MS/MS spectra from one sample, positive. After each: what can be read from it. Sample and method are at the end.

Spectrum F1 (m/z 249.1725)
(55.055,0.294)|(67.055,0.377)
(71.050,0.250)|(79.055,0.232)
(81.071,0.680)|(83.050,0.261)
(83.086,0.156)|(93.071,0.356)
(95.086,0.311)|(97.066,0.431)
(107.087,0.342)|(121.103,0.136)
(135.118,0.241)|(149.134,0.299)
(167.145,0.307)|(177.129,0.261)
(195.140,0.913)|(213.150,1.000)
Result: Losses from the precursor: 2 H2O to 213.150, 3 H2O to 195.140. By mass alone: 83.086 C6H11+, 55.055 C4H7+. It comes off at 4.2 min.

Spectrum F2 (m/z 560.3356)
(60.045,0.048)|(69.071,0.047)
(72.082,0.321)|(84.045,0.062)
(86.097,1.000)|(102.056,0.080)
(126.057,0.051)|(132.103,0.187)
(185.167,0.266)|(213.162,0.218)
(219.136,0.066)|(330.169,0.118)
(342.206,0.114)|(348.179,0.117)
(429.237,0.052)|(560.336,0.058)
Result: Ion C25H46N5O9+, likely [M+H]+ of C25H45N5O9; structure open. Class: Carboxylic acids and derivatives. A better scan would help confirm this. Confidence 0.84. It comes off at 4.0 min.
Peak assignments: 60.045: C2H6NO+; 69.071: C5H9+; 72.082: C4H10N+; 84.045: C4H6NO+; 86.097: C5H12N+; 102.056: C4H8NO2+; 126.057: C6H8NO2+; 132.103: C6H14NO2+; 185.167: C10H21N2O+; 213.162: C11H21N2O2+; 219.136: C9H19N2O4+; 330.169: C14H24N3O6+; 342.206: C16H28N3O5+; 348.179: C14H26N3O7+; 560.336: C25H46N5O9+ precursor

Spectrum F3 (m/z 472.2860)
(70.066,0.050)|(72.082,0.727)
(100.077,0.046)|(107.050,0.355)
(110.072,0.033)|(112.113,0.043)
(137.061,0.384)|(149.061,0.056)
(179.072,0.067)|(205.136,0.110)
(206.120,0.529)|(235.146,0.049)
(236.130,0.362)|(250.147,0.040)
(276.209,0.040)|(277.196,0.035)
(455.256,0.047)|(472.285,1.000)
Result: Ion C26H38N3O5+, likely [M+H]+ of C26H37N3O5; structure open. Class: Phenols. A better scan would help confirm this. Confidence 0.87. It comes off at 4.1 min.
Ranked candidates for C26H37N3O5 [M+H]+: COc1cc(CCC(=O)NCCCN(CCCCN)C(=O)CCc2ccc(O)cc2)ccc1O (in silico): 10%; COc1cc(CCC(=O)N(CCCCN)CCCNC(=O)CCc2ccc(O)cc2)ccc1O (in silico): 4%; not listed: 86%
Peak assignments: 70.066: C4H8N+; 72.082: C4H10N+; 100.077: C5H10NO+; 107.050: C7H7O+; 110.072: C5H8N3+; 112.113: C7H14N+; 137.061: C8H9O2+; 149.061: C9H9O2+; 179.072: C10H11O3+; 205.136: C12H17N2O+; 206.120: C12H16NO2+; 236.130: C13H18NO3+; 276.209: C16H26N3O+; 277.196: C21H25+; 455.256: C26H35N2O5+ (NH3 lost); 472.285: C26H38N3O5+ precursor

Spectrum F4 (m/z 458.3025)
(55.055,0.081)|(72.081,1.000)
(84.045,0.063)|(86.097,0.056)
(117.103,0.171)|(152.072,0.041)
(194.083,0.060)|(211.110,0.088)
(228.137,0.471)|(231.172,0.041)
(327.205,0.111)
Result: Ion C21H40N5O6+, likely [M+H]+ of C21H39N5O6; structure open. A better scan would help confirm this. Confidence 0.91. It comes off at 4.1 min.
Peak assignments: 55.055: C4H7+; 72.081: C4H10N+; 84.045: C4H6NO+; 86.097: C5H12N+; 117.103: C5H13N2O+; 152.072: C8H10NO2+; 194.083: C10H12NO3+

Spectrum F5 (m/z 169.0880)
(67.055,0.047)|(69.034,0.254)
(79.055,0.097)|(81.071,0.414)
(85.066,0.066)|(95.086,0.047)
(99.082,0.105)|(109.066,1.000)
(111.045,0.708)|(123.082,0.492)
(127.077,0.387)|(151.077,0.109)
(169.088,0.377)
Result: Ion formula C9H13O3+; adduct and structure open. A better scan would help confirm this. Confidence 0.98. It comes off at 4.1 min.
Peak assignments: 67.055: C5H7+; 69.034: C4H5O+; 79.055: C6H7+ (C3H6O3 lost); 81.071: C6H9+ (C3H4O3 lost); 85.066: C5H9O+ (C4H4O2 lost); 95.086: C7H11+ (C2H2O3 lost); 99.082: C6H11O+ (C3H2O2 lost); 109.066: C7H9O+ (C2H4O2 lost); 111.045: C6H7O2+ (C3H6O lost); 123.082: C8H11O+ (CH2O2 lost); 127.077: C7H11O2+ (C2H2O lost); 151.077: C9H11O2+ (H2O lost); 169.088: C9H13O3+ precursor

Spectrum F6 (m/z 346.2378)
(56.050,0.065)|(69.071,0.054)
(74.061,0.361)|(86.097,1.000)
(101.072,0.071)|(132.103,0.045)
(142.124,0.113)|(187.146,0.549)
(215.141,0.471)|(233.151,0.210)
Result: [M+H]+ of C16H31N3O5; a weak lead is Thr-Leu-Ile, CCC(C)C(NC(=O)C(CC(C)C)NC(=O)C(N)C(C)O)C(=O)O or something close to it. Class: Polypeptides. Confidence 0.52. It comes off at 4.1 min.
Ranked candidates for C16H31N3O5 [M+H]+: Thr-Ile-Ile, CCC(C)C(NC(=O)C(NC(=O)C(N)C(C)O)C(C)CC)C(=O)O: 13%; Thr-Ile-Leu, CCC(C)C(NC(=O)C(N)C(C)O)C(=O)NC(CC(C)C)C(=O)O: 7%; Thr-Leu-Ile, CCC(C)C(NC(=O)C(CC(C)C)NC(=O)C(N)C(C)O)C(=O)O: 5%; not listed: 75%
Peak assignments: 56.050: C3H6N+; 69.071: C5H9+; 74.061: C3H8NO+; 86.097: C5H12N+; 101.072: C4H9N2O+; 132.103: C6H14NO2+; 142.124: C8H16NO+; 187.146: C9H19N2O2+; 215.141: C10H19N2O3+; 233.151: C10H21N2O4+

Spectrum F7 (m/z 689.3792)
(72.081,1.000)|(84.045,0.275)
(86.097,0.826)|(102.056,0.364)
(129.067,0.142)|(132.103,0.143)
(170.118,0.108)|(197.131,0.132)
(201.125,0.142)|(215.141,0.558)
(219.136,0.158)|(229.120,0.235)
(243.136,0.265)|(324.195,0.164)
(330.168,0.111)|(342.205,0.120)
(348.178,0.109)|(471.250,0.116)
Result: Ion C30H53N6O12+, likely [M+H]+ of C30H52N6O12; structure open. Class: Carboxylic acids and derivatives. Confidence 0.89. It comes off at 4.2 min.
Peak assignments: 72.081: C4H10N+; 84.045: C4H6NO+; 86.097: C5H12N+; 102.056: C4H8NO2+; 129.067: C5H9N2O2+; 132.103: C6H14NO2+; 170.118: C9H16NO2+; 197.131: C10H17N2O2+; 201.125: C9H17N2O3+; 215.141: C10H19N2O3+; 471.250: C21H35N4O8+

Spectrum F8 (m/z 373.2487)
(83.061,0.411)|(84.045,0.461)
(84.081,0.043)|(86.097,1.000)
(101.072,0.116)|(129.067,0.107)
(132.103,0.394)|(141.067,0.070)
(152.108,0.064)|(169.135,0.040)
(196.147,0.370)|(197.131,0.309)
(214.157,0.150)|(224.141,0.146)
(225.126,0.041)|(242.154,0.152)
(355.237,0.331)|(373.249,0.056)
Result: [M+H]+ of C17H32N4O5; a weak lead is Gln-Leu-Ile, CCC(C)C(NC(=O)C(CC(C)C)NC(=O)C(N)CCC(N)=O)C(=O)O or something close to it. Confidence 0.52. It comes off at 4.1 min.
Ranked candidates for C17H32N4O5 [M+H]+: Gln-Ile-Leu, CCC(C)C(NC(=O)C(N)CCC(N)=O)C(=O)NC(CC(C)C)C(=O)O: 8%; Gln-Leu-Ile, CCC(C)C(NC(=O)C(CC(C)C)NC(=O)C(N)CCC(N)=O)C(=O)O: 5%; Gln-Leu-Leu, CC(C)CC(NC(=O)C(CC(C)C)NC(=O)C(N)CCC(N)=O)C(=O)O: 5%; not listed: 82%
Peak assignments: 83.061: C4H7N2+; 84.045: C4H6NO+; 84.081: C5H10N+; 86.097: C5H12N+; 101.072: C4H9N2O+; 129.067: C5H9N2O2+; 132.103: C6H14NO2+; 141.067: C6H9N2O2+; 152.108: C9H14NO+; 169.135: C9H17N2O+; 197.131: C10H17N2O2+; 224.141: C11H18N3O2+; 242.154: C16H20NO+; 355.237: C17H31N4O4+ (H2O lost); 373.249: C17H33N4O5+ precursor

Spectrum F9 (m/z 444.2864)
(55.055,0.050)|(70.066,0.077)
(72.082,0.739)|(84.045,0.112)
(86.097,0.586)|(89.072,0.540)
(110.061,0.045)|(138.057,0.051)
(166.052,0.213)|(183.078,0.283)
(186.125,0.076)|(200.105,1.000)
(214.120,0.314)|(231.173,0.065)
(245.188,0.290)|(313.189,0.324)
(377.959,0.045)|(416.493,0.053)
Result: Ion C20H38N5O6+, likely [M+H]+ of C20H37N5O6; structure open. A better scan would help confirm this. Confidence 0.90. It comes off at 4.1 min.
Peak assignments: 55.055: C4H7+; 70.066: C4H8N+; 72.082: C4H10N+; 84.045: C4H6NO+; 86.097: C5H12N+; 89.072: C3H9N2O+; 110.061: C6H8NO+; 138.057: C7H8NO2+; 166.052: C8H8NO3+; 183.078: C8H11N2O3+; 186.125: C8H16N3O2+; 214.120: C9H16N3O3+

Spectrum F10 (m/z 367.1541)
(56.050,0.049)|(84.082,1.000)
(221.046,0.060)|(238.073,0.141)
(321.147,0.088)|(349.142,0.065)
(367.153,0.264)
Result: Best ion formula, uncertain: C17H24ClN4O3+. Confidence 0.64. It comes off at 4.2 min.
Peak assignments: 56.050: C3H6N+; 84.082: C5H10N+; 238.073: C11H13ClN3O+; 321.147: C16H22ClN4O+ (CH2O2 lost); 349.142: C17H22ClN4O2+ (H2O lost); 367.153: C17H24ClN4O3+ precursor

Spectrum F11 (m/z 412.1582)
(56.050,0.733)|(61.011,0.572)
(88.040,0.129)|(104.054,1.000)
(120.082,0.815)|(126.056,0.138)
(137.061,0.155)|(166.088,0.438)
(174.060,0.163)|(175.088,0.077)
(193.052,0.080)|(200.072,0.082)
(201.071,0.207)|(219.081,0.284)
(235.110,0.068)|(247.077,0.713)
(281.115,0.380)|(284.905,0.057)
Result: [M+H]+ of C18H25N3O6S; a weak lead is Met-Asp-Phe, CSCCC(N)C(=O)NC(CC(=O)O)C(=O)NC(Cc1ccccc1)C(=O)O or something close to it. A better scan would help confirm this. Confidence 0.62. It comes off at 4.0 min.
Ranked candidates for C18H25N3O6S [M+H]+: Met-Asp-Phe, CSCCC(N)C(=O)NC(CC(=O)O)C(=O)NC(Cc1ccccc1)C(=O)O: 62%; not listed: 38%
Peak assignments: 56.050: C3H6N+; 61.011: C2H5S+; 88.040: C3H6NO2+; 104.054: C4H10NS+; 120.082: C8H10N+; 126.056: C6H8NO2+; 137.061: C8H9O2+; 166.088: C9H12NO2+; 174.060: C7H12NO2S+

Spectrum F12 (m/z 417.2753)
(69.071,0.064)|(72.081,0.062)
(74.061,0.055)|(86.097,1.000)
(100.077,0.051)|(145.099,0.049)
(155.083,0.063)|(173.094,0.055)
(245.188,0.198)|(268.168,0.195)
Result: Candidate ion formulas, none certain: C24H37N2O4+ 0.27. By mass alone: 86.097 C5H12N+, 74.061 C3H8NO+, 72.081 C4H10N+, 69.071 C5H9+. It comes off at 4.2 min.

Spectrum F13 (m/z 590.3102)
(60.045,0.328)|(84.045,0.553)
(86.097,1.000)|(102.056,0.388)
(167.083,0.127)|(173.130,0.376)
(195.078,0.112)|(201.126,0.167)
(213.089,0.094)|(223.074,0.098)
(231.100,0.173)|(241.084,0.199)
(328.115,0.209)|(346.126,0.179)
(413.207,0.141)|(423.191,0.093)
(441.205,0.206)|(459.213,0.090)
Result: Ion C25H44N5O11+, likely [M+H]+ of C25H43N5O11; structure open. Class: Polypeptides. A better scan would help confirm this. Confidence 0.88. It comes off at 4.1 min.
Peak assignments: 60.045: C2H6NO+; 84.045: C4H6NO+; 86.097: C5H12N+; 102.056: C4H8NO2+; 167.083: C8H11N2O2+; 173.130: C8H17N2O2+; 195.078: C9H11N2O3+; 328.115: C13H18N3O7+; 346.126: C13H20N3O8+

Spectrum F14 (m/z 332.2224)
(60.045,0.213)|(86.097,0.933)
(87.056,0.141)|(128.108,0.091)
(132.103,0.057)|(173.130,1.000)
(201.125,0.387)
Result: Ion C15H30N3O5+, likely [M+H]+ of C15H29N3O5; structure open. A better scan would help confirm this. Confidence 0.85. It comes off at 4.2 min.
Ranked candidates for C15H29N3O5 [M+H]+: Ile-Ser-Ile, CCC(C)C(N)C(=O)NC(CO)C(=O)NC(C(=O)O)C(C)CC: 9%; Leu-Ser-Leu, CC(C)CC(N)C(=O)NC(CO)C(=O)NC(CC(C)C)C(=O)O: 5%; Ile-Ser-Leu, CCC(C)C(N)C(=O)NC(CO)C(=O)NC(CC(C)C)C(=O)O: 4%; Leu-Ser-Ile, CCC(C)C(NC(=O)C(CO)NC(=O)C(N)CC(C)C)C(=O)O: 3%; not listed: 79%
Peak assignments: 60.045: C2H6NO+; 86.097: C5H12N+; 87.056: C3H7N2O+; 128.108: C7H14NO+; 132.103: C6H14NO2+; 173.130: C8H17N2O2+; 201.125: C9H17N2O3+

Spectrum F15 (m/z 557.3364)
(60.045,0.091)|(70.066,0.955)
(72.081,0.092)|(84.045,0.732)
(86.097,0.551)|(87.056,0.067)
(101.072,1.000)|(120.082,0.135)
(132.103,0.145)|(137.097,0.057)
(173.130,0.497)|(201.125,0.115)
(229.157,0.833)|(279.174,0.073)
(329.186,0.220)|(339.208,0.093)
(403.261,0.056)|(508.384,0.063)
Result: By mass alone: 101.072 C4H9N2O+, 87.056 C3H7N2O+, 86.097 C5H12N+, 84.045 C4H6NO+, 72.081 C4H10N+, 70.066 C4H8N+, 60.045 C2H6NO+. It comes off at 4.1 min.

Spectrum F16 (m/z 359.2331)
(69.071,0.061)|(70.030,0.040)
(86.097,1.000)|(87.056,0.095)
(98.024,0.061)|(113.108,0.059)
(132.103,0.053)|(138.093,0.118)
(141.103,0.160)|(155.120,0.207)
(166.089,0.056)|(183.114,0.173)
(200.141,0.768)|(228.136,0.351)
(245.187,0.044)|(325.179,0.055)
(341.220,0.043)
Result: Ion C16H31N4O5+, likely [M+H]+ of C16H30N4O5; structure open. A better scan would help confirm this. Confidence 0.79. It comes off at 4.2 min.
Ranked candidates for C16H30N4O5 [M+H]+: Leu-Asn-Ile, CCC(C)C(NC(=O)C(CC(N)=O)NC(=O)C(N)CC(C)C)C(=O)O: 13%; Ile-Asn-Ile, CCC(C)C(N)C(=O)NC(CC(N)=O)C(=O)NC(C(=O)O)C(C)CC: 8%; Ile-Asn-Leu, CCC(C)C(N)C(=O)NC(CC(N)=O)C(=O)NC(CC(C)C)C(=O)O: 5%; Leu-Asn-Leu, CC(C)CC(N)C(=O)NC(CC(N)=O)C(=O)NC(CC(C)C)C(=O)O: 4%; not listed: 70%
Peak assignments: 69.071: C5H9+; 70.030: C3H4NO+; 86.097: C5H12N+; 87.056: C3H7N2O+; 98.024: C4H4NO2+; 113.108: C6H13N2+; 132.103: C6H14NO2+; 138.093: C8H12NO+; 141.103: C7H13N2O+; 155.120: C8H15N2O+; 166.089: C9H12NO2+; 183.114: C9H15N2O2+; 245.187: C12H25N2O3+; 341.220: C16H29N4O4+ (H2O lost)

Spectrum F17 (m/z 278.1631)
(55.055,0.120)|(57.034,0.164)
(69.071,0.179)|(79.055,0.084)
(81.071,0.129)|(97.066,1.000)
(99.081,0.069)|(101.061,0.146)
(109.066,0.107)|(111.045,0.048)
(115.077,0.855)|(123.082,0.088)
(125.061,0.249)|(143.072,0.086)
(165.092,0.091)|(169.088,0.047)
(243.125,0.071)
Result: Ion C12H24NO6+, likely [M+NH4]+ of C12H20O6; structure open. A better scan would help confirm this. Confidence 0.85. It comes off at 4.1 min.
Peak assignments: 55.055: C4H7+; 57.034: C3H5O+; 69.071: C5H9+; 79.055: C6H7+; 81.071: C6H9+; 97.066: C6H9O+; 99.081: C6H11O+; 101.061: C5H9O2+; 109.066: C7H9O+; 111.045: C6H7O2+; 115.077: C6H11O2+; 123.082: C8H11O+; 125.061: C7H9O2+; 143.072: C7H11O3+; 165.092: C10H13O2+; 169.088: C9H13O3+; 243.125: C12H19O5+ (H2O + NH3 lost)

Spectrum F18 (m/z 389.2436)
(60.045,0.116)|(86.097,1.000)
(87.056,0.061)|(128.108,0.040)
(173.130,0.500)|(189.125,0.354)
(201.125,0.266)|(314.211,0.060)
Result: Ion C17H33N4O6+, likely [M+H]+ of C17H32N4O6; structure open. Class: Polypeptides. Confidence 0.90. It comes off at 4.0 min.
Peak assignments: 60.045: C2H6NO+; 86.097: C5H12N+; 87.056: C3H7N2O+; 128.108: C7H14NO+; 173.130: C8H17N2O2+; 189.125: C8H17N2O3+; 201.125: C9H17N2O3+; 314.211: C15H28N3O4+ (C2H5NO2 lost)

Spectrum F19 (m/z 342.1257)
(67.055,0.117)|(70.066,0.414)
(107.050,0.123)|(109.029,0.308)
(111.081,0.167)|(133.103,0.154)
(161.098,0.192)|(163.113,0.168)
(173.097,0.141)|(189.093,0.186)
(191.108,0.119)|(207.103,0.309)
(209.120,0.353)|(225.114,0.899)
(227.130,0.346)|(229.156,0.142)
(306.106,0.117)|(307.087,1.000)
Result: Best ion formula, uncertain: C12H24NO8S+. Confidence 0.59. It comes off at 4.1 min.
Peak assignments: 67.055: C5H7+; 107.050: C7H7O+; 109.029: C6H5O2+; 111.081: C7H11O+; 133.103: C10H13+; 161.098: C11H13O+; 163.113: C11H15O+; 173.097: C12H13O+; 191.108: C9H19O2S+; 207.103: C9H19O3S+; 209.120: C9H21O3S+; 225.114: C9H21O4S+; 307.087: C12H19O7S+ (H2O + NH3 lost)

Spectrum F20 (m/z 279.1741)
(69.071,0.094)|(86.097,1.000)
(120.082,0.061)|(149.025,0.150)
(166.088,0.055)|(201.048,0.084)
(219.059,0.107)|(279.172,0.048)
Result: [M+H]+ of C15H22N2O3; a weak lead is H-Ile-Phe, CCC(C)C(N)C(=O)NC(Cc1ccccc1)C(=O)O or something close to it. A better scan would help confirm this. Confidence 0.62. It comes off at 4.0 min.
Ranked candidates for C15H22N2O3 [M+H]+: H-Ile-Phe, CCC(C)C(N)C(=O)NC(Cc1ccccc1)C(=O)O: 22%; H-Leu-Phe-OH, CC(C)CC(N)C(=O)NC(Cc1ccccc1)C(=O)O: 14%; not listed: 64%
Peak assignments: 69.071: C5H9+; 86.097: C5H12N+; 120.082: C8H10N+; 149.025: C8H5O3+; 166.088: C9H12NO2+; 279.172: C15H23N2O3+ precursor

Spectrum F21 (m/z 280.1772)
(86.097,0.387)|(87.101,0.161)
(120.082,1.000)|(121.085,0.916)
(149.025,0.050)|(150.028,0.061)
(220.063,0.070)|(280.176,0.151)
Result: [M+H]+ of C15H22N2O3; a weak lead is H-Ile-Phe, CCC(C)C(N)C(=O)NC(Cc1ccccc1)C(=O)O or something close to it. What was isolated is the M+1 isotope of that ion. Confidence 0.59. It comes off at 4.1 min.

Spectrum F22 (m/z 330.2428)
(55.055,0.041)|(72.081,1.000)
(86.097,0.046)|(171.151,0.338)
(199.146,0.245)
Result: Ion C16H32N3O4+, likely [M+H]+ of C16H31N3O4; structure open. A better scan would help confirm this. Confidence 0.75. It comes off at 4.0 min.
Peak assignments: 55.055: C4H7+; 72.081: C4H10N+; 86.097: C5H12N+; 171.151: C9H19N2O+; 199.146: C10H19N2O2+

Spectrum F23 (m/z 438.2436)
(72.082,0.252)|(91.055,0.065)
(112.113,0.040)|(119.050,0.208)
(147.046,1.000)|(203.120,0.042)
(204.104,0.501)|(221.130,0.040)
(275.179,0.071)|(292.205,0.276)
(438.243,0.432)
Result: [M+H]+ of C25H31N3O4; best candidate, uncertain: Dicoumaroyl Spermidine, O=C(C=Cc1ccc(O)cc1)NCCCCNCCCNC(=O)C=Cc1ccc(O)cc1. Confidence 0.53. It comes off at 4.1 min.
Ranked candidates for C25H31N3O4 [M+H]+: Dicoumaroyl Spermidine, O=C(C=Cc1ccc(O)cc1)NCCCCNCCCNC(=O)C=Cc1ccc(O)cc1: 53%; O=C1CC(c2ccc(O)cc2)NCCCN(C(=O)C=Cc2ccc(O)cc2)CCCCN1: 9%; O=C1CC(c2ccc(O)cc2)NCCCCN(C(=O)C=Cc2ccc(O)cc2)CCCN1 (in silico): 3%; not listed: 35%
Peak assignments: 72.082: C4H10N+; 91.055: C7H7+; 112.113: C7H14N+; 119.050: C8H7O+; 147.046: C9H7O2+; 203.120: C12H15N2O+; 204.104: C12H14NO2+; 221.130: C12H17N2O2+; 438.243: C25H32N3O4+ precursor

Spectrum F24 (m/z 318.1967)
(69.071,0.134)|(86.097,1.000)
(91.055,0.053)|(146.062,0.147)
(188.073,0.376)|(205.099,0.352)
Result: By mass alone: 86.097 C5H12N+, 69.071 C5H9+. It comes off at 4.0 min.

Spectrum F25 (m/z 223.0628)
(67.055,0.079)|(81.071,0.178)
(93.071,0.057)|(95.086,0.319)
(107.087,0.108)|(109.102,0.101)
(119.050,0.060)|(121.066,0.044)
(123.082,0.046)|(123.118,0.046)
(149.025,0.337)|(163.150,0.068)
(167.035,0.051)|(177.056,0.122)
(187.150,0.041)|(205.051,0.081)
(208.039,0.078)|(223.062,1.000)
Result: Ion formula C11H11O5+; adduct and structure open. A better scan would help confirm this. Confidence 0.95. It comes off at 4.1 min.
Peak assignments: 67.055: C5H7+; 93.071: C7H9+; 107.087: C8H11+; 119.050: C8H7O+; 121.066: C8H9O+; 123.082: C8H11O+ (C3O4 lost); 149.025: C8H5O3+ (C3H6O2 lost); 167.035: C8H7O4+ (C3H4O lost); 177.056: C10H9O3+ (CH2O2 lost); 205.051: C11H9O4+ (H2O lost); 223.062: C11H11O5+ precursor

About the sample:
Organism: Mus musculus
Acquired on: Q Exactive
Study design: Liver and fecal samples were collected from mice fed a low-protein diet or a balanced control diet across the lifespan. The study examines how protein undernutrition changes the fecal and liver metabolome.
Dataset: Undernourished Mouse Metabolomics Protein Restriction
